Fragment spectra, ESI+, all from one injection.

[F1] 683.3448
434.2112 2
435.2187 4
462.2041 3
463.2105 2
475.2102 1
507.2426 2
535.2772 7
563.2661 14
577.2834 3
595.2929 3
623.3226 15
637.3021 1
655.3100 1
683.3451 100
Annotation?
Precursor loses C2H6O to 637.3021, C2H4O2 to 623.3226. Retention 14.0 min.

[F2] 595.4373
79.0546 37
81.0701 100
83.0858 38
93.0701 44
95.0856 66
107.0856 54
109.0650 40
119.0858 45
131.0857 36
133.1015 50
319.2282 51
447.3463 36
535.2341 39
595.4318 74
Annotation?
Ranked ion formulas (unconfirmed): C38H59O5+ (95% of fragment height). Small ions: 133.1015 C10H13+, 131.0857 C10H11+, 119.0858 C9H11+, 109.0650 C7H9O+, 107.0856 C8H11+, 95.0856 C7H11+, 93.0701 C7H9+, 83.0858 C6H11+, 81.0701 C6H9+, 79.0546 C6H7+. Retention 14.1 min.

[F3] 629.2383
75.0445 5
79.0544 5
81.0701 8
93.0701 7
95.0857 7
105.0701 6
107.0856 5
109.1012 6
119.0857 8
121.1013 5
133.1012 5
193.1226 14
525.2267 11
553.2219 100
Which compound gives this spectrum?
Ion formula probably C35H34N4NaO6+. Another ion of the same compound would help confirm this. Estimated probability 0.78. Retention 14.1 min.
Fragment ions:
  75.0445 = C3H7O2+
  79.0544 = C6H7+
  81.0701 = C6H9+
  93.0701 = C7H9+
  95.0857 = C7H11+
  105.0701 = C8H9+
  107.0856 = C8H11+
  109.1012 = C8H13+
  119.0857 = C9H11+
  133.1012 = C10H13+
  193.1226 = C12H17O2+

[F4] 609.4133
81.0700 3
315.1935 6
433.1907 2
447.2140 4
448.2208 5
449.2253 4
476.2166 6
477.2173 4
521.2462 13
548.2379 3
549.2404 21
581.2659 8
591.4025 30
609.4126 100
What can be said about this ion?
Ion C36H58NaO6+, likely [M+Na]+ of C36H58O6; structure open. Retention 14.1 min.

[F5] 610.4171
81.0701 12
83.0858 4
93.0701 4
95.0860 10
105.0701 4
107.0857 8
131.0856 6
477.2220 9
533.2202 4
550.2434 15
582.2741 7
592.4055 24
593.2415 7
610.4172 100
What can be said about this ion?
Ion C36H58NaO6+, likely [M+Na]+ of C36H58O6; structure open. What was isolated is the M+1 isotope of that ion. Estimated probability 0.70. Retention 14.2 min.

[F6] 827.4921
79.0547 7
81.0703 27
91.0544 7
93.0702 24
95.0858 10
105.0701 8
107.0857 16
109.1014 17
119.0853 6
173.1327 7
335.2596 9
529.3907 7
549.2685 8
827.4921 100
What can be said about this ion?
Ion formula probably C45H72NaO12+. Another ion of the same compound would help confirm this. Estimated probability 0.73. Retention 14.2 min.
Fragment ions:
  79.0547 = C6H7+
  81.0703 = C6H9+
  91.0544 = C7H7+
  93.0702 = C7H9+
  95.0858 = C7H11+
  105.0701 = C8H9+
  107.0857 = C8H11+
  109.1014 = C8H13+
  119.0853 = C9H11+
  173.1327 = C13H17+
  335.2596 = C21H35O3+
  529.3907 = C33H53O5+
  827.4921 = C45H72NaO12+ precursor

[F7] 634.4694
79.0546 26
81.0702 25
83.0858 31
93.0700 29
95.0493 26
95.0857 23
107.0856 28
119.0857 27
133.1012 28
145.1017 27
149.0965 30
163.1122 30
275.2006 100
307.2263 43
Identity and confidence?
Ion formula probably C37H64NO7+. Estimated probability 0.60. Retention 14.3 min.
Fragment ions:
  79.0546 = C6H7+
  81.0702 = C6H9+
  83.0858 = C6H11+
  93.0700 = C7H9+
  95.0493 = C6H7O+
  95.0857 = C7H11+
  107.0856 = C8H11+
  119.0857 = C9H11+
  133.1012 = C10H13+
  145.1017 = C11H13+
  149.0965 = C10H13O+
  163.1122 = C11H15O+
  275.2006 = C18H27O2+
  307.2263 = C19H31O3+

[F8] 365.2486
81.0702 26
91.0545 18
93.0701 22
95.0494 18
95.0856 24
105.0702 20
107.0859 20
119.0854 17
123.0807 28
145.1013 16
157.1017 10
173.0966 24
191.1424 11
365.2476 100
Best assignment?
Ion formula probably C25H33O2+. Estimated probability 0.83. Retention 14.4 min.
Fragment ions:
  81.0702 = C6H9+
  91.0545 = C7H7+
  93.0701 = C7H9+
  95.0494 = C6H7O+
  95.0856 = C7H11+
  105.0702 = C8H9+
  107.0859 = C8H11+
  119.0854 = C9H11+
  123.0807 = C8H11O+
  145.1013 = C11H13+
  157.1017 = C12H13+
  173.0966 = C12H13O+
  191.1424 = C13H19O+
  365.2476 = C25H33O2+ precursor
Possible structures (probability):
  CC(C)=CCCC(C)C1=CCC2(C)CC3C(C)=CC(=O)C3C(C=O)=CC=C12 as [M+H]+ 5%
  14,15-dehydro-ophiobolin G, CC(C)=CC=CC(C)=C1CCC2(C)CC3C(C)=CC(=O)C3C(C=O)=CCC12 as [M+H]+ 4%
  Ophiobolin A, CC(C)=CC1CC(C)C2(CCC3(C)CC4C(C(=O)CC4(C)O)C(C=O)=CCC32)O1 as [M+H-2H2O]+ 4%
  other 87%

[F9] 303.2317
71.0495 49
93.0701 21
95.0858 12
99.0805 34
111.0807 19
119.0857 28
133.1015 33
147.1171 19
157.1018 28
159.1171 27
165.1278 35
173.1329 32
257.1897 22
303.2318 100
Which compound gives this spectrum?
Ion formula probably C20H31O2+. Estimated probability 0.78. Retention 14.5 min.
Fragment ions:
  71.0495 = C4H7O+
  93.0701 = C7H9+
  95.0858 = C7H11+
  99.0805 = C6H11O+
  111.0807 = C7H11O+
  119.0857 = C9H11+
  133.1015 = C10H13+
  147.1171 = C11H15+
  157.1018 = C12H13+
  159.1171 = C12H15+
  165.1278 = C11H17O+
  173.1329 = C13H17+
  257.1897 = C18H25O+ (C2H6O lost)
  303.2318 = C20H31O2+ precursor

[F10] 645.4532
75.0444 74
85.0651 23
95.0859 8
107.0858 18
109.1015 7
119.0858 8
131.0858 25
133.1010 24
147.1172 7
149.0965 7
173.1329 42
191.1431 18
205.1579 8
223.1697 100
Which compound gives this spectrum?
Ranked ion formulas (unconfirmed): C42H61O5+ (97% of fragment height). Small ions: 173.1329 C13H17+, 149.0965 C10H13O+, 147.1172 C11H15+, 133.1010 C10H13+, 131.0858 C10H11+, 119.0858 C9H11+, 109.1015 C8H13+, 107.0858 C8H11+, 95.0859 C7H11+, 85.0651 C5H9O+, 75.0444 C3H7O2+. Retention 14.5 min.

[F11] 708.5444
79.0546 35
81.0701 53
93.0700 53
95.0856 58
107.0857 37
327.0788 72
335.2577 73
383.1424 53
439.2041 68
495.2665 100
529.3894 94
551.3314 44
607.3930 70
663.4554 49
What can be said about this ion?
Small ions: 107.0857 C8H11+, 95.0856 C7H11+, 93.0700 C7H9+, 81.0701 C6H9+, 79.0546 C6H7+. Retention 14.5 min.

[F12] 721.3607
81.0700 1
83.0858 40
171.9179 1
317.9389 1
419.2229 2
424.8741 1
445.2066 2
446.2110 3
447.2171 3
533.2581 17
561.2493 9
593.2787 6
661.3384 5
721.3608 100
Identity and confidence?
Precursor loses C2H4O2 to 661.3384. Small ions: 83.0858 C6H11+. Retention 14.6 min.

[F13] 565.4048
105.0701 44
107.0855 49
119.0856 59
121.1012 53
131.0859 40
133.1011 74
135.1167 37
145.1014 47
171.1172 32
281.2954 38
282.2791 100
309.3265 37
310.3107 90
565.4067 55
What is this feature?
Ion C40H53O2+, likely [M+H]+ of C40H52O2; structure open. Estimated probability 0.77. Retention 14.6 min.
Fragment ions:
  105.0701 = C8H9+
  107.0855 = C8H11+
  119.0856 = C9H11+
  131.0859 = C10H11+
  133.1011 = C10H13+
  135.1167 = C10H15+
  145.1014 = C11H13+
  171.1172 = C13H15+
  565.4067 = C40H53O2+ precursor
Possible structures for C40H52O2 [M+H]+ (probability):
  Alloxanthin, CC(C#CC1=C(C)CC(O)CC1(C)C)=CC=CC(C)=CC=CC=C(C)C=CC=C(C)C#CC1=C(C)CC(O)CC1(C)C 15%
  other 85%

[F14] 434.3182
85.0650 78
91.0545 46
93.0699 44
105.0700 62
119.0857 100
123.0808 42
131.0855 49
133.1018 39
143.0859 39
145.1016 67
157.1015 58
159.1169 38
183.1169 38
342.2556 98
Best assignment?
Ranked ion formulas (unconfirmed): C26H45NO2P+ (100% of fragment height). Small ions: 159.1169 C12H15+, 157.1015 C12H13+, 145.1016 C11H13+, 143.0859 C11H11+, 133.1018 C10H13+, 131.0855 C10H11+, 123.0808 C8H11O+, 119.0857 C9H11+, 105.0700 C8H9+, 93.0699 C7H9+, 91.0545 C7H7+, 85.0650 C5H9O+. Retention 14.6 min.

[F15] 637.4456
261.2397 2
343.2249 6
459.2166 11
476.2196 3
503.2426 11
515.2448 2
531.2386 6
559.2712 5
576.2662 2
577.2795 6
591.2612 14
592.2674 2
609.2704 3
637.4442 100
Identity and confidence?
Ion formula C38H62NaO6+; adduct and structure open. Another ion of the same compound would help confirm this. Retention 14.8 min.

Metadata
Species named by the depositors: Solanum lycopersicum
Instrument: Q Exactive
Run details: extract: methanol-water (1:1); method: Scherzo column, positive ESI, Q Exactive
Title: Tomato Endophyte Positive Mode
Keywords: Tomato, Endophyte
Accession: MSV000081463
